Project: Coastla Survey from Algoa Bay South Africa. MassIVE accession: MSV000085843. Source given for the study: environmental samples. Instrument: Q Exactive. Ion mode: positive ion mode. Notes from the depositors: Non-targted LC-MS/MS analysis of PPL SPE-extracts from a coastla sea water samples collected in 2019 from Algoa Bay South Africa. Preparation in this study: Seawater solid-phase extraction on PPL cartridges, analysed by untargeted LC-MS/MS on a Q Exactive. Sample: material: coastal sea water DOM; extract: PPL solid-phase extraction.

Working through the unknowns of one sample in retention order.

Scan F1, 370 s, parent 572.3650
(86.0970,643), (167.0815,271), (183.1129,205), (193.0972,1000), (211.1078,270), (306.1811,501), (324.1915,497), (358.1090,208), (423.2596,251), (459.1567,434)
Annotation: Tentative composition C27H50N5O8+.
Assigned peaks: m/z 86.0970 C5H12N+ | m/z 167.0815 C8H11N2O2+ | m/z 183.1129 C9H15N2O2+ | m/z 193.0972 C10H13N2O2+ | m/z 211.1078 C10H15N2O3+ | m/z 306.1811 C16H24N3O3+ | m/z 324.1915 C16H26N3O4+

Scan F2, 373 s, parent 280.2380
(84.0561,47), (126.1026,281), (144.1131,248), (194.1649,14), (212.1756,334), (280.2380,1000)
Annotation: Tentative composition C16H30N3O+.
Assigned peaks: m/z 84.0561 C3H6N3+ | m/z 126.1026 C6H12N3+ | m/z 144.1131 C6H14N3O+ | m/z 194.1649 C11H20N3+ (C5H10O lost) | m/z 212.1756 C11H22N3O+ (C5H8 lost) | m/z 280.2380 C16H30N3O+ (precursor)

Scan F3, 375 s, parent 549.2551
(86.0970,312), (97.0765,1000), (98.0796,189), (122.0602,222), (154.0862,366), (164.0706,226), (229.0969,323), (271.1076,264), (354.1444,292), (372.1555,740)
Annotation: Tentative composition C26H37N4O9+.
Assigned peaks: m/z 86.0970 C5H12N+ | m/z 97.0765 C5H9N2+ | m/z 122.0602 C7H8NO+ | m/z 154.0862 C8H12NO2+ | m/z 164.0706 C9H10NO2+ | m/z 229.0969 C13H13N2O2+ | m/z 271.1076 C15H15N2O3+ | m/z 354.1444 C19H20N3O4+ | m/z 372.1555 C19H22N3O5+

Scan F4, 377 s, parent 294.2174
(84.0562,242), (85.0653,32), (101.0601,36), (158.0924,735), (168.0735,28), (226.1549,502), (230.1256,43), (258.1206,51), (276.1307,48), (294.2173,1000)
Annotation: Ranked ion formulas (unconfirmed): C16H28N3O2+ (score 0.62, explains 63%). Assuming C16H28N3O2+: assigned ions: 226.1549 C11H20N3O2+, 158.0924 C6H12N3O2+, 101.0601 C5H9O2+, 85.0653 C5H9O+, 84.0562 C3H6N3+. Neutral losses: C5H8 to 226.1549.

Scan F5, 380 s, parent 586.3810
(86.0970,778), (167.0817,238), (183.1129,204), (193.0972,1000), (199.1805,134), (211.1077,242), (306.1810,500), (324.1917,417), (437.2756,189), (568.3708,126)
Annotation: Likely formula C28H51N5O8 ([M+H]+, ion C28H52N5O8+).
Assigned peaks: m/z 86.0970 C5H12N+ | m/z 167.0817 C8H11N2O2+ | m/z 183.1129 C9H15N2O2+ | m/z 193.0972 C10H13N2O2+ | m/z 199.1805 C11H23N2O+ | m/z 211.1077 C10H15N2O3+ | m/z 306.1810 C16H24N3O3+ | m/z 324.1917 C16H26N3O4+ | m/z 437.2756 C22H37N4O5+ | m/z 568.3708 C28H50N5O7+ (H2O lost)

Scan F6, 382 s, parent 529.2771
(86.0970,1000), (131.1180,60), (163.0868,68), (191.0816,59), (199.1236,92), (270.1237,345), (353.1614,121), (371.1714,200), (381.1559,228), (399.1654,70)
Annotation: Ranked ion formulas (unconfirmed): C26H37N6O6+ (score 0.09, explains 93%). Low-mass fragments fit 131.1180 C6H15N2O+, 86.0970 C5H12N+.

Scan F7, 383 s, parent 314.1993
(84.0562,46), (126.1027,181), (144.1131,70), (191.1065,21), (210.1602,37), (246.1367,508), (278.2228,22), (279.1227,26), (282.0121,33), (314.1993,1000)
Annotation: Ranked ion formulas (unconfirmed): C16H29ClN3O+ (score 0.09, explains 62%). Neutral losses: C5H8 to 246.1367. Low-mass fragments fit 144.1131 C6H14N3O+, 126.1027 C6H12N3+, 84.0562 C3H6N3+.

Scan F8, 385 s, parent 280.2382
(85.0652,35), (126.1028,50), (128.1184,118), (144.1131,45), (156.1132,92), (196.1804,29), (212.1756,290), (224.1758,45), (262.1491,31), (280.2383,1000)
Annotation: Tentative composition C16H30N3O+.
Assigned peaks: m/z 85.0652 C5H9O+ | m/z 126.1028 C6H12N3+ | m/z 128.1184 C6H14N3+ | m/z 144.1131 C6H14N3O+ | m/z 156.1132 C7H14N3O+ | m/z 196.1804 C11H22N3+ (C5H8O lost) | m/z 212.1756 C11H22N3O+ (C5H8 lost) | m/z 224.1758 C12H22N3O+ (C4H8 lost) | m/z 280.2383 C16H30N3O+ (precursor)

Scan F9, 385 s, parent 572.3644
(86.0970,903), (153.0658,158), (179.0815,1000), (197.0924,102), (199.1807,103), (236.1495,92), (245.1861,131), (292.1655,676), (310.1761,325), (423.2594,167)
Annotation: Tentative composition C27H50N5O8+.
Assigned peaks: m/z 86.0970 C5H12N+ | m/z 153.0658 C7H9N2O2+ | m/z 179.0815 C9H11N2O2+ | m/z 197.0924 C9H13N2O3+ | m/z 199.1807 C11H23N2O+ | m/z 236.1495 C10H22NO5+ | m/z 245.1861 C12H25N2O3+ | m/z 292.1655 C15H22N3O3+ | m/z 310.1761 C15H24N3O4+

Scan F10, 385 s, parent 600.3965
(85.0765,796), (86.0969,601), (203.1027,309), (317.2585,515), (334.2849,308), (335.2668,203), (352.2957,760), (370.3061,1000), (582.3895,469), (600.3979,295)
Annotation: Ranked ion formulas (unconfirmed): C29H54N5O8+ (score 0.62, explains 97%). If right, neutral C29H53N5O8, [M+H]+. Assuming C29H54N5O8+: fragment formulas: 582.3895 C29H52N5O7+, 370.3061 C20H40N3O3+, 352.2957 C20H38N3O2+, 335.2668 C15H35N4O4+, 334.2849 C20H36N3O+, 203.1027 C8H15N2O4+, 86.0969 C5H12N+, 85.0765 C4H9N2+.

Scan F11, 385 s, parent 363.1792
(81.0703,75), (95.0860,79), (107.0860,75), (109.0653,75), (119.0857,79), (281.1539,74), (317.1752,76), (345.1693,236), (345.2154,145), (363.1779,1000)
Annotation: Neutral losses: H2O to 345.1693, CH2O2 to 317.1752. Low-mass fragments fit 119.0857 C9H11+, 109.0653 C7H9O+, 107.0860 C8H11+, 95.0860 C7H11+, 81.0703 C6H9+.

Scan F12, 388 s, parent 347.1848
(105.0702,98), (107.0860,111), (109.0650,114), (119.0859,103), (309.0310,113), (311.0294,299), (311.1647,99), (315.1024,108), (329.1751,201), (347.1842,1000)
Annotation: The ion is C20H27O5+.
Candidates for C20H26O5 [M+H]+, with the chance of each: CC1=C2CC3(C)OC(C)(C4CC(=O)C(C(C)C)(CC3=O)O4)C2CC1=O: 0.06 | C=C1OC2C=C(C)C3=CC(=O)C(C)(CC4OC(O)(C(C)C)C1(C)C24)O3: 0.04 | other: 0.90
Assigned peaks: m/z 105.0702 C8H9+ | m/z 107.0860 C8H11+ | m/z 109.0650 C7H9O+ | m/z 119.0859 C9H11+ | m/z 311.1647 C20H23O3+ (2 H2O lost) | m/z 329.1751 C20H25O4+ (H2O lost) | m/z 347.1842 C20H27O5+ (precursor)

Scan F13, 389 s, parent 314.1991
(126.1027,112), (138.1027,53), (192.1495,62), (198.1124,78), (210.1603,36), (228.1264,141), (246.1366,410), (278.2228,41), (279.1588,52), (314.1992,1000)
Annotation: Ranked ion formulas (unconfirmed): C16H29ClN3O+ (score 0.18, explains 64%). Neutral losses: HCl to 278.2228, C5H8 to 246.1366. Low-mass fragments fit 138.1027 C7H12N3+, 126.1027 C6H12N3+.

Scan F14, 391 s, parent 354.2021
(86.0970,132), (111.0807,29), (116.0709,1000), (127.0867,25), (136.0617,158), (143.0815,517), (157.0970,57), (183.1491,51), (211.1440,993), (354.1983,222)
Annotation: Ranked ion formulas (unconfirmed): C17H28N3O5+ (score 0.58, explains 82%). If right, neutral C17H27N3O5, [M+H]+. Assuming C17H28N3O5+: fragments: 211.1440 C11H19N2O2+, 183.1491 C10H19N2O+, 157.0970 C7H13N2O2+, 143.0815 C6H11N2O2+, 136.0617 C4H10NO4+, 116.0709 C5H10NO2+, 86.0970 C5H12N+.

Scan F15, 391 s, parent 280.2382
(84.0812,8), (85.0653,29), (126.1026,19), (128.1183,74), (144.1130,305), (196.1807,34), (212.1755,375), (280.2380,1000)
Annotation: Likely formula C16H29N3O ([M+H]+, ion C16H30N3O+).
Assigned peaks: m/z 85.0653 C5H9O+ | m/z 126.1026 C6H12N3+ | m/z 128.1183 C6H14N3+ | m/z 144.1130 C6H14N3O+ | m/z 196.1807 C11H22N3+ (C5H8O lost) | m/z 212.1755 C11H22N3O+ (C5H8 lost) | m/z 280.2380 C16H30N3O+ (precursor)

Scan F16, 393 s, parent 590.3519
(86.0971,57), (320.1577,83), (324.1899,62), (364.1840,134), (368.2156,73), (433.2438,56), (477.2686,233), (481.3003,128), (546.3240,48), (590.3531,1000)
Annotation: Likely formula C28H49N5O7 ([M+Na]+, ion C28H49N5NaO7+).
Assigned peaks: m/z 86.0971 C5H12N+ | m/z 320.1577 C11H22N5O6+ | m/z 324.1899 C14H27N3NaO4+ | m/z 433.2438 C20H34N4NaO5+ | m/z 477.2686 C22H38N4NaO6+ | m/z 481.3003 C22H42N4NaO6+ | m/z 590.3531 C28H49N5NaO7+ (precursor)

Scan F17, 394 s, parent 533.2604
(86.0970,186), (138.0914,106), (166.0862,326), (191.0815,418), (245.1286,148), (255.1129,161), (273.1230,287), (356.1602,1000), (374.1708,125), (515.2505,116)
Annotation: Ranked ion formulas (unconfirmed): C26H37N4O8+ (score 0.37, explains 100%). Neutral losses: H2O to 515.2505. Low-mass fragments fit 138.0914 C8H12NO+, 86.0970 C5H12N+.

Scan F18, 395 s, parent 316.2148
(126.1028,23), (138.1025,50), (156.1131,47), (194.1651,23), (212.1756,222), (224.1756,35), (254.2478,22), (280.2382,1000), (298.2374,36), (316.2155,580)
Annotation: Ranked ion formulas (unconfirmed): C16H31ClN3O+ (score 0.12, explains 89%). Neutral losses: HCl to 280.2382.

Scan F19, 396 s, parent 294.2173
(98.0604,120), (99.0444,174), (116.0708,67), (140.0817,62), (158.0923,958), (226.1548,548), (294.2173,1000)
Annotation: Ranked ion formulas (unconfirmed): C16H28N3O2+ (score 0.86, explains 100%). If right, neutral C16H27N3O2, [M+H]+. Assuming C16H28N3O2+: main product ions: 226.1548 C11H20N3O2+, 158.0923 C6H12N3O2+, 140.0817 C6H10N3O+, 116.0708 C5H10NO2+, 99.0444 C5H7O2+, 98.0604 C5H8NO+. Neutral losses: C5H8 to 226.1548.

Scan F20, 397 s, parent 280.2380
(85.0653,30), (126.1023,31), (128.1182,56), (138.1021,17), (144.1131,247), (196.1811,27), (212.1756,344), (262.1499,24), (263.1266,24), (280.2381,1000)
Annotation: Likely formula C16H29N3O ([M+H]+, ion C16H30N3O+).
Assigned peaks: m/z 85.0653 C5H9O+ | m/z 126.1023 C6H12N3+ | m/z 128.1182 C6H14N3+ | m/z 138.1021 C7H12N3+ | m/z 144.1131 C6H14N3O+ | m/z 196.1811 C11H22N3+ (C5H8O lost) | m/z 212.1756 C11H22N3O+ (C5H8 lost) | m/z 280.2381 C16H30N3O+ (precursor)

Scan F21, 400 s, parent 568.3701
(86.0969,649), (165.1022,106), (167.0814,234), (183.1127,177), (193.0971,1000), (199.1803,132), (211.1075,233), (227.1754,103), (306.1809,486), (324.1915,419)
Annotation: Tentative composition C28H50N5O7+.
Assigned peaks: m/z 86.0969 C5H12N+ | m/z 165.1022 C9H13N2O+ | m/z 167.0814 C8H11N2O2+ | m/z 183.1127 C9H15N2O2+ | m/z 193.0971 C10H13N2O2+ | m/z 199.1803 C11H23N2O+ | m/z 211.1075 C10H15N2O3+ | m/z 227.1754 C12H23N2O2+ | m/z 306.1809 C16H24N3O3+ | m/z 324.1915 C16H26N3O4+

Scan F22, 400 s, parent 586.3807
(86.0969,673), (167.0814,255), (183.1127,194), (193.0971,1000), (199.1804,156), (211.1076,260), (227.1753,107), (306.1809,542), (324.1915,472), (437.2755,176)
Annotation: Likely formula C28H51N5O8 ([M+H]+, ion C28H52N5O8+).
Assigned peaks: m/z 86.0969 C5H12N+ | m/z 167.0814 C8H11N2O2+ | m/z 183.1127 C9H15N2O2+ | m/z 193.0971 C10H13N2O2+ | m/z 199.1804 C11H23N2O+ | m/z 211.1076 C10H15N2O3+ | m/z 227.1753 C12H23N2O2+ | m/z 306.1809 C16H24N3O3+ | m/z 324.1915 C16H26N3O4+ | m/z 437.2755 C22H37N4O5+

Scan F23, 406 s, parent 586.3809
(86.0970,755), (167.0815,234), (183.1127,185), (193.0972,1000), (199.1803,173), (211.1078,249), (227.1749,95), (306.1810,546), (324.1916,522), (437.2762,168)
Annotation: Likely formula C28H51N5O8 ([M+H]+, ion C28H52N5O8+).
Assigned peaks: m/z 86.0970 C5H12N+ | m/z 167.0815 C8H11N2O2+ | m/z 183.1127 C9H15N2O2+ | m/z 193.0972 C10H13N2O2+ | m/z 199.1803 C11H23N2O+ | m/z 211.1078 C10H15N2O3+ | m/z 306.1810 C16H24N3O3+ | m/z 324.1916 C16H26N3O4+ | m/z 437.2762 C22H37N4O5+

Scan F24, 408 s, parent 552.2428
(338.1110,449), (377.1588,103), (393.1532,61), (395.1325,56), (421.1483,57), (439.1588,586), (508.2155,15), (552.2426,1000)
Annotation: Tentative composition C26H35N5NaO7+.
Assigned peaks: m/z 393.1532 C19H22N4NaO4+ | m/z 395.1325 C18H20N4NaO5+ | m/z 421.1483 C20H22N4NaO5+ | m/z 439.1588 C20H24N4NaO6+ | m/z 552.2426 C26H35N5NaO7+ (precursor)

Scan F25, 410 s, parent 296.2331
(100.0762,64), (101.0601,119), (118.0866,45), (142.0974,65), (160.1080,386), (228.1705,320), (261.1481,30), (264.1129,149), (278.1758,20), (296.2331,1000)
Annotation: Neutral losses: C5H8 to 228.1705. Low-mass fragments fit 160.1080 C6H14N3O2+, 142.0974 C6H12N3O+, 118.0866 C5H12NO2+, 101.0601 C5H9O2+, 100.0762 C5H10NO+.

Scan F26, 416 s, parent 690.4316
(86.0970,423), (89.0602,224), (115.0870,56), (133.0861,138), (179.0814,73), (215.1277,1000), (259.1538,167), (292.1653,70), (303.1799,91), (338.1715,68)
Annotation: Ranked ion formulas (unconfirmed): C37H60N3O9+ (score 0.43, explains 97%). Low-mass fragments fit 133.0861 C6H13O3+, 115.0870 C5H11N2O+, 89.0602 C4H9O2+, 86.0970 C5H12N+.

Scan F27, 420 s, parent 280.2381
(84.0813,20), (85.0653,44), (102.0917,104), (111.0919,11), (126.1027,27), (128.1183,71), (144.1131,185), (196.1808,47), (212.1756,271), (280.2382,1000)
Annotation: Likely formula C16H29N3O ([M+H]+, ion C16H30N3O+).
Assigned peaks: m/z 84.0813 C5H10N+ | m/z 85.0653 C5H9O+ | m/z 102.0917 C5H12NO+ | m/z 111.0919 C6H11N2+ | m/z 126.1027 C6H12N3+ | m/z 128.1183 C6H14N3+ | m/z 144.1131 C6H14N3O+ | m/z 196.1808 C11H22N3+ (C5H8O lost) | m/z 212.1756 C11H22N3O+ (C5H8 lost) | m/z 280.2382 C16H30N3O+ (precursor)

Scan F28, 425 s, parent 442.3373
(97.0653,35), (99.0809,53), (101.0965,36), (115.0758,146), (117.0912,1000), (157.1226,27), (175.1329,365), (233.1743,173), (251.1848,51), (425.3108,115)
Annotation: [M+NH4]+ of C21H44O8; probably PPG (7), CC(O)COC(C)COC(C)COC(C)COC(C)COC(C)COC(C)CO or a near isomer.
Candidates for C21H44O8 [M+NH4]+, with the chance of each: PPG (7), CC(O)COC(C)COC(C)COC(C)COC(C)COC(C)COC(C)CO: 0.43 | OCCCOCCCOCCCOCCCOCCCOCCCOCCCO: 0.10 | CC(O)COCC(C)OCC(C)OCC(C)OCC(C)OCC(C)OCC(C)O: 0.07 | other: 0.40
Assigned peaks: m/z 99.0809 C6H11O+ | m/z 115.0758 C6H11O2+ | m/z 117.0912 C6H13O2+ | m/z 175.1329 C9H19O3+ | m/z 233.1743 C12H25O4+ | m/z 425.3108 C21H45O8+ (NH3 lost)

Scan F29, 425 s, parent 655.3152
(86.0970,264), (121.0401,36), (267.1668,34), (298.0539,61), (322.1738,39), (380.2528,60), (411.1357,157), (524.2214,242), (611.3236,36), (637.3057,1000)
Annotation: Likely formula C35H39FN8O4 ([M+H]+, ion C35H40FN8O4+). Class: Diazinanes.
Assigned peaks: m/z 86.0970 C5H12N+ | m/z 411.1357 C25H19N2O4+ | m/z 637.3057 C35H38FN8O3+ (H2O lost)

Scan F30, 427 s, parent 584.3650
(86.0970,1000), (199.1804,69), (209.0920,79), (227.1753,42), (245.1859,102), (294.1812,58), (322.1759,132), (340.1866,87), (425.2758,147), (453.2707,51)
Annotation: Likely formula C28H49N5O8 ([M+H]+, ion C28H50N5O8+).
Assigned peaks: m/z 86.0970 C5H12N+ | m/z 199.1804 C11H23N2O+ | m/z 209.0920 C10H13N2O3+ | m/z 227.1753 C12H23N2O2+ | m/z 245.1859 C12H25N2O3+ | m/z 294.1812 C15H24N3O3+ | m/z 322.1759 C16H24N3O4+ | m/z 340.1866 C16H26N3O5+ | m/z 425.2758 C21H37N4O5+ | m/z 453.2707 C22H37N4O6+

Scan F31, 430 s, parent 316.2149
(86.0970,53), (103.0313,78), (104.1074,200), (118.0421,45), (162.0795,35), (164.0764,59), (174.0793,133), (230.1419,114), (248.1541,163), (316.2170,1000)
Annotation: Neutral losses: C5H8 to 248.1541. Low-mass fragments fit 104.1074 C5H14NO+, 86.0970 C5H12N+.

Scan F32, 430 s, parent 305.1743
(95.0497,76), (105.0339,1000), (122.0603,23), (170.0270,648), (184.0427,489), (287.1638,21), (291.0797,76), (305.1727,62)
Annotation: Tentative composition C18H25O4+. Some main peaks are unassigned, so the spectrum may be mixed.

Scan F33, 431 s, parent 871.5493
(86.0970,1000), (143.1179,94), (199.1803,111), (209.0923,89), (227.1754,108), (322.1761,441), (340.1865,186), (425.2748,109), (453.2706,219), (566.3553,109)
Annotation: Low-mass fragments fit 143.1179 C7H15N2O+, 86.0970 C5H12N+.

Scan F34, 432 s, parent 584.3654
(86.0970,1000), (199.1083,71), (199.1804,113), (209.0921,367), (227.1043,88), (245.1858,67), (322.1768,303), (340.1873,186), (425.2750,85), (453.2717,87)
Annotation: Likely formula C28H49N5O8 ([M+H]+, ion C28H50N5O8+).
Assigned peaks: m/z 86.0970 C5H12N+ | m/z 199.1083 C9H15N2O3+ | m/z 199.1804 C11H23N2O+ | m/z 209.0921 C10H13N2O3+ | m/z 245.1858 C12H25N2O3+ | m/z 322.1768 C16H24N3O4+ | m/z 340.1873 C16H26N3O5+ | m/z 453.2717 C22H37N4O6+
